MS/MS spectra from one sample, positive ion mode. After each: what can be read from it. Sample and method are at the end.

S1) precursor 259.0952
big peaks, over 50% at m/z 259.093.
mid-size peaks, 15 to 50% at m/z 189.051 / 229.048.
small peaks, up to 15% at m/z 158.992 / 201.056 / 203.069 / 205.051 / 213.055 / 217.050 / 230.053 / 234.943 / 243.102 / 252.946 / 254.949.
Mass differences fit C3H6 to 217.050, C2H6O to 213.055. Elutes at 174 s.

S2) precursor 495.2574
big peaks, over 50% at m/z 245.079 [C14H13O4+].
mid-size peaks, 15 to 50% at m/z 177.052 / 178.056.
small peaks, up to 15% at m/z 127.037 / 146.034 / 147.042 / 203.076 / 227.073 / 229.086 [C14H13O3+] / 231.048 [C9H11O7+] / 246.080 / 449.253 [C25H37O7+ loss of CH2O2] / 451.198 [C23H31O9+ loss of C3H8] / 495.254 [precursor].
Best ion formula, uncertain: C26H39O9+. This spectrum alone may not be enough to confirm it. (p = 0.59). Elutes at 174 s.

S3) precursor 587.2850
big peaks, over 50% at m/z 120.079 / 587.288 [precursor].
mid-size peaks, 15 to 50% at m/z 146.059 [C9H8NO+] / 177.053 / 182.078 / 188.143 [C13H18N+] / 277.129 [C13H17N4O3+] / 417.174 [C20H25N4O6+] / 502.195 [C28H28N3O6+ loss of C5H11N] / 503.199 / 585.120.
small peaks, up to 15% at m/z 232.155 [C11H22NO4+] / 281.125 [C12H17N4O4+] / 458.199.
C33H39N4O6+; most likely C33H38N4O6 as [M+H]+. No structure assigned. This scan alone may not settle the call. (p = 0.72). Elutes at 179 s.

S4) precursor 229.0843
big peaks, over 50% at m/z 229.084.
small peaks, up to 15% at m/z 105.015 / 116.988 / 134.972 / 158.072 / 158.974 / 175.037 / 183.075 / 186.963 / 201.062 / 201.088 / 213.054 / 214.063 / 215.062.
The ion is C14H13O3+. This scan alone may not settle the call. Elutes at 185 s.

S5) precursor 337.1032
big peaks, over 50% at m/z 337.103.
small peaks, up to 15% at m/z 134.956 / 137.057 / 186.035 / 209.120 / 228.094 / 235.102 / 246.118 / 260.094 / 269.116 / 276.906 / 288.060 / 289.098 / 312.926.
Best ion formula, uncertain: C18H18NaO5+. Another ion of the same compound would help confirm this. Elutes at 186 s.

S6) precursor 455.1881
big peaks, over 50% at m/z 369.152 / 455.187 [precursor].
small peaks, up to 15% at m/z 121.100 / 191.135 / 209.155 [C13H21O2+] / 309.128 [C14H22NaO6+] / 351.140 [C16H24NaO7+] / 370.152.
Best ion formula, uncertain: C20H32NaO10+. (p = 0.69). Elutes at 186 s.

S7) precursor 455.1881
big peaks, over 50% at m/z 455.187 [precursor].
mid-size peaks, 15 to 50% at m/z 369.151.
small peaks, up to 15% at m/z 93.067 / 121.101 [C9H13+] / 149.095 / 209.152 / 351.137 / 370.154 / 434.167 / 434.670 / 435.170.
C20H32NaO10+; most likely C20H32O10 as [M+Na]+. No structure assigned. This scan alone may not settle the call. (p = 0.79). Elutes at 187 s.

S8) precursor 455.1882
big peaks, over 50% at m/z 369.151 / 455.188 [precursor].
small peaks, up to 15% at m/z 165.125 / 191.142 / 207.138 [C13H19O2+] / 309.130 [C14H22NaO6+] / 333.101 / 351.142 / 370.156 / 434.168 / 434.670 / 435.161.
Best ion formula, uncertain: C20H32NaO10+. (p = 0.69). Elutes at 189 s.

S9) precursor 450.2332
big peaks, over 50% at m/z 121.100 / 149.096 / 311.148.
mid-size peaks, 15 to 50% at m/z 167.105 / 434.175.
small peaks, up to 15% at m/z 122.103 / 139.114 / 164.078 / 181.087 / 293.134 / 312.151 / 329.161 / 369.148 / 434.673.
Best ion formula, uncertain: C20H36NO10+. Another ion of the same compound would help confirm this. Elutes at 189 s.

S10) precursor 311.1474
big peaks, over 50% at m/z 149.095 [C10H13O+].
mid-size peaks, 15 to 50% at m/z 121.100 [C9H13+] / 167.105 / 293.134 / 311.148 [precursor].
small peaks, up to 15% at m/z 93.066 / 123.113 / 127.040 [C6H7O3+] / 145.047 / 231.058 / 250.125 / 293.090 / 294.140 / 302.133.
C16H23O6+; most likely C16H22O6 as [M+H]+. No structure assigned. This scan alone may not settle the call. (p = 0.76). Elutes at 190 s.

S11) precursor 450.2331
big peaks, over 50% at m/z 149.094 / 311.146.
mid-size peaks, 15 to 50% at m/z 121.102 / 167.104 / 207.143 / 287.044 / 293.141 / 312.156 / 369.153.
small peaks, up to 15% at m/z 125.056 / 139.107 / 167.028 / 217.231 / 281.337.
The ion is C20H36NO10+. This scan alone may not settle the call. Some main peaks are unassigned, so the spectrum may be mixed. Elutes at 190 s.

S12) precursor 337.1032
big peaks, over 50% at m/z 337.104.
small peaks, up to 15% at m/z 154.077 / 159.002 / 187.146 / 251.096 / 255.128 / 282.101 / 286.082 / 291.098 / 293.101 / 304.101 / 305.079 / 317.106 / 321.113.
Best ion formula, uncertain: C18H18NaO5+. Another ion of the same compound would help confirm this. Elutes at 194 s.

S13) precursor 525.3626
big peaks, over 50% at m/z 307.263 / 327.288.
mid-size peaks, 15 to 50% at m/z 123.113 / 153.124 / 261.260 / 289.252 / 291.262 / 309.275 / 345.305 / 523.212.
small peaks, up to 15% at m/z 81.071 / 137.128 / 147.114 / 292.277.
By mass alone: 81.071 C6H9+. Elutes at 196 s.

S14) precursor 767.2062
big peaks, over 50% at m/z 317.063 [C16H13O7+].
mid-size peaks, 15 to 50% at m/z 127.037 [C6H7O3+] / 145.048 [C6H9O4+] / 767.213.
small peaks, up to 15% at m/z 103.039 [C4H7O3+] / 109.028 [C6H5O2+] / 163.056 / 181.129 / 187.056 / 271.082 [C12H15O7+] / 289.090 [C12H17O8+] / 309.113 [C19H17O4+] / 318.069 / 359.080 [C11H19O13+].
C34H39O20+; most likely C34H38O20 as [M+H]+. No structure assigned. (p = 0.83). Elutes at 199 s.
Ranked candidates for C34H38O20 [M+H]+: COc1cc(-c2oc3cc(O)cc(O)c3c(=O)c2OC2OC(COC(=O)CC(C)(O)CC(=O)O)C(O)C(O)C2OC2OC(C)C(=O)C(O)C2O)ccc1O (in silico) 0.11 | something else 0.89

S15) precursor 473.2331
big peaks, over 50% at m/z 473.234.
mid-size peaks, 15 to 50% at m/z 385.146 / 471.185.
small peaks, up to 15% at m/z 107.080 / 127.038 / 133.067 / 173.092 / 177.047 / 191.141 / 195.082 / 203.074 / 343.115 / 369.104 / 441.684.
Best ion formula, uncertain: C21H38NaO10+. Another ion of the same compound would help confirm this. Elutes at 201 s.

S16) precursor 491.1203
big peaks, over 50% at m/z 177.054 [C10H9O3+].
mid-size peaks, 15 to 50% at m/z 145.028 [C9H5O2+] / 178.057.
small peaks, up to 15% at m/z 127.035 / 148.031 / 177.091 [C11H13O2+] / 208.178 / 222.090 / 386.290 / 407.134 / 408.652 / 470.153 / 484.902 / 488.151.
The ion is C23H23O12+. This scan alone may not settle the call. (p = 0.93). Elutes at 203 s.

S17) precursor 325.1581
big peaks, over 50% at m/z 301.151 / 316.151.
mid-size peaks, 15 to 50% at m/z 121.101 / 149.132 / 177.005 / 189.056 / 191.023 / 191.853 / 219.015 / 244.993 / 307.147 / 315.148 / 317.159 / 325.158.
Mass differences fit H2O to 307.147. By mass alone: 149.132 C11H17+, 121.101 C9H13+. Elutes at 206 s.

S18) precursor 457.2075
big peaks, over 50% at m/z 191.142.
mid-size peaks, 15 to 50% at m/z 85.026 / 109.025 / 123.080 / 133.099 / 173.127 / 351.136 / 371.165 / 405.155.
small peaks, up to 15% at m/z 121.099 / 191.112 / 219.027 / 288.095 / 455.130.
Best ion formula, uncertain: C22H33O10+. This scan alone may not settle the call. Some main peaks are unassigned, so the spectrum may be mixed. Elutes at 206 s.

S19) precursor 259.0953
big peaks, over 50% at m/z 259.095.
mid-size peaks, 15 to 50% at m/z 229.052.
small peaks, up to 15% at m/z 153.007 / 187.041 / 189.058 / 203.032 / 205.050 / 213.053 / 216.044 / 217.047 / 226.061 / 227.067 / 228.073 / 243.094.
C15H15O4+; most likely C15H14O4 as [M+H]+. No structure assigned. Elutes at 210 s.

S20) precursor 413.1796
big peaks, over 50% at m/z 125.058 [C7H9O2+] / 187.109 / 205.122 [C13H17O2+] / 215.107 [C14H15O2+] / 233.114 / 413.177 [precursor].
mid-size peaks, 15 to 50% at m/z 105.067 / 121.064 [C8H9O+] / 143.070 [C7H11O3+] / 145.098 / 173.097 [C12H13O+] / 209.113 / 251.130 / 395.172 [C20H27O8+ loss of H2O].
Best ion formula, uncertain: C20H29O9+. This scan alone may not settle the call. (p = 0.81). Elutes at 210 s.

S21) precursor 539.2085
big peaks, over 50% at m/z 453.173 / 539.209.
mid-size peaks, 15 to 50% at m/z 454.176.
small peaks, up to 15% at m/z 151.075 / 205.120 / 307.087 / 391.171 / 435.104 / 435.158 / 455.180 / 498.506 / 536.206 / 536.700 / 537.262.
Candidate ion formulas, none certain: C21H35N2O14+ (score 0.11, explains 83%). Elutes at 211 s.

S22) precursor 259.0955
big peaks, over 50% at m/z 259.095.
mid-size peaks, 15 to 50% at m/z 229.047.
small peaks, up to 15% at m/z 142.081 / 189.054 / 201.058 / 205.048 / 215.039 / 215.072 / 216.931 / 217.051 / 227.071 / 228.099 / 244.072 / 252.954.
Best ion formula, uncertain: C15H15O4+. Elutes at 211 s.

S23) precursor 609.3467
big peaks, over 50% at m/z 307.262 [C20H35O2+].
mid-size peaks, 15 to 50% at m/z 123.116 [C9H15+] / 289.250 [C20H33O+] / 305.246 [C20H33O2+] / 308.263 / 323.258 [C20H35O3+] / 325.274 [C20H37O3+] / 343.284 [C20H39O4+].
small peaks, up to 15% at m/z 271.242 [C20H31+] / 277.252 [C19H33O+] / 287.240 / 303.087 [C16H15O6+] / 326.278 / 555.310.
Best ion formula, uncertain: C29H53O13+. Another ion of the same compound would help confirm this. (p = 0.66). Elutes at 214 s.

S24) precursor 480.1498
big peaks, over 50% at m/z 318.095 [C16H16NO6+].
mid-size peaks, 15 to 50% at m/z 480.151 [precursor].
small peaks, up to 15% at m/z 258.072 / 285.063 / 302.060 / 303.074 / 319.096.
C22H26NO11+; most likely C22H25NO11 as [M+H]+. No structure assigned. Class: Quinolines and derivatives. (p = 0.83). Elutes at 214 s.

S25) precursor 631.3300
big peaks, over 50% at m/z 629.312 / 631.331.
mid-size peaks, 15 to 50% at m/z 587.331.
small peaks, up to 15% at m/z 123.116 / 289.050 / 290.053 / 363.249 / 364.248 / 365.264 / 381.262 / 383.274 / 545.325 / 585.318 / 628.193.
Best ion formula, uncertain: C29H52NaO13+. This scan alone may not settle the call. Elutes at 215 s.

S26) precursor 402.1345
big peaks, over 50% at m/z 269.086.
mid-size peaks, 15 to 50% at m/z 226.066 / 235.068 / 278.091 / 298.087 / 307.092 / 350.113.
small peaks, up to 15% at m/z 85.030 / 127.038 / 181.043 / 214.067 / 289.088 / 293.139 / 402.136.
By mass alone: 85.030 C4H5O2+. Elutes at 217 s.

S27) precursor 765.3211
big peaks, over 50% at m/z 395.170 [C20H27O8+] / 557.226.
mid-size peaks, 15 to 50% at m/z 145.101 [C11H13+] / 173.094 / 187.110 [C13H15O+] / 191.110 / 233.117 [C14H17O3+] / 359.142 [C27H19O+] / 377.161 [C20H25O7+] / 396.166 / 521.199 / 539.213 / 558.227 / 661.276.
Best ion formula, uncertain: C34H53O19+. (p = 0.79). Elutes at 219 s.

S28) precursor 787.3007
big peaks, over 50% at m/z 787.301 [precursor].
mid-size peaks, 15 to 50% at m/z 597.215 / 615.216 [C24H39O18+] / 701.256 [C30H46NaO17+ loss of C4H6O2].
small peaks, up to 15% at m/z 219.013 / 303.085 / 309.093 / 333.081 / 558.226 / 616.226 / 702.266 / 763.310 / 778.812 / 783.302.
Best ion formula, uncertain: C34H52NaO19+. Another ion of the same compound would help confirm this. (p = 0.76). Elutes at 221 s.

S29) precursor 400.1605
big peaks, over 50% at m/z 134.059 [C8H8NO+].
mid-size peaks, 15 to 50% at m/z 296.115 [C14H18NO6+] / 297.119 [C11H21O9+].
small peaks, up to 15% at m/z 135.062 / 159.965 / 208.091 / 234.044 / 255.218 / 281.112 / 300.088 [C16H14NO5+] / 312.137 / 314.101 [C17H16NO5+ loss of CH10O4] / 334.304 / 365.049.
Best ion formula, uncertain: C18H26NO9+. This scan alone may not settle the call. (p = 0.83). Elutes at 223 s.

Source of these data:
Sample origin: Citrus sinensis
MS platform: maXis 4G
Study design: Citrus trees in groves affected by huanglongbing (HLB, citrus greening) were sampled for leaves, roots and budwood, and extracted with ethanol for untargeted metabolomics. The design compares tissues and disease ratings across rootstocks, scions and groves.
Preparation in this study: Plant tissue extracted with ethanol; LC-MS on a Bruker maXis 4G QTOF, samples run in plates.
Strain: Valencia
Genotype: rootstock: Swingle
Hlb disease rating: 3
Material: Leaf
Title: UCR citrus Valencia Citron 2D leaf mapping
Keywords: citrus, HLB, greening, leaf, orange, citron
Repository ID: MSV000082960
